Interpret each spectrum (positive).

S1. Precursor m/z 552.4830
57.0703 (22%) "C4H9+"; 71.0857 (25%) "C5H11+"; 83.0856 (5%) "C6H11+"; 85.1013 (21%) "C6H13+";
87.0441 (5%) "C4H7O2+"; 89.0597 (100%); 97.1015 (9%) "C7H13+"; 133.0859 (52%);
177.1123 (14%); 283.1752 (11%) "C12H27O7+"; 311.2936 (24%); 312.2972 (48%);
313.2995 (10%); 535.4546 (8%)
Result: [M+NH4]+ of C30H62O7; a weak lead is CCCCCCCCCCCCCCCCCCOCCOCCOCCOCCOCCOCCO or something close to it. Likely class: Organooxygen compounds. (p = 0.65). Eluted at 9.0 min.
Candidates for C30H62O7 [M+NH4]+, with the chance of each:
- CCCCCCCCCCCCCCCCCCOCCOCCOCCOCCOCCOCCO: 0.65
- none of these: 0.35

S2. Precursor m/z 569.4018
57.0703 (4%) "C4H9+"; 59.0495 (8%) "C3H7O+"; 87.0440 (3%) "C4H7O2+"; 89.0597 (16%);
133.0859 (8%); 227.2006 (73%) "C14H27O2+"; 228.2028 (15%); 275.1098 (27%) "C8H15N6O5+";
283.2629 (12%) "C18H35O2+"; 420.2982 (3%); 569.4017 (100%) "C28H53N6O6+ (precursor)"
Result: Best ion formula, uncertain: C28H53N6O6+. The call may need more than this one scan. (p = 0.54). Eluted at 9.1 min.

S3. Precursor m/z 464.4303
57.0703 (22%) "C4H9+"; 71.0858 (24%) "C5H11+"; 85.1012 (17%) "C6H13+"; 89.0597 (100%);
97.1012 (5%) "C7H13+"; 107.0702 (7%) "C4H11O3+"; 133.0859 (40%); 151.0964 (7%) "C6H15O4+";
177.1120 (9%); 195.1226 (31%) "C8H19O5+"; 447.3458 (5%); 447.4050 (21%) "C26H55O5+"
Result: [M+NH4]+ of C26H54O5; a weak lead is 2-[2-[2-(2-octadecoxyethoxy)ethoxy]ethoxy]ethanol, CCCCCCCCCCCCCCCCCCOCCOCCOCCOCCO or something close to it. Likely class: Organooxygen compounds. (p = 0.68). Eluted at 9.1 min.
Candidates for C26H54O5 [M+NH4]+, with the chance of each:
- 2-[2-[2-(2-octadecoxyethoxy)ethoxy]ethoxy]ethanol, CCCCCCCCCCCCCCCCCCOCCOCCOCCOCCO: 0.68
- none of these: 0.32

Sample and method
Instrument: Q Exactive
Study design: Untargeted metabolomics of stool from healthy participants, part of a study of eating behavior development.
This injection: run type: blank; method: C18 RP-UHPLC, Q Exactive, positive mode
Title: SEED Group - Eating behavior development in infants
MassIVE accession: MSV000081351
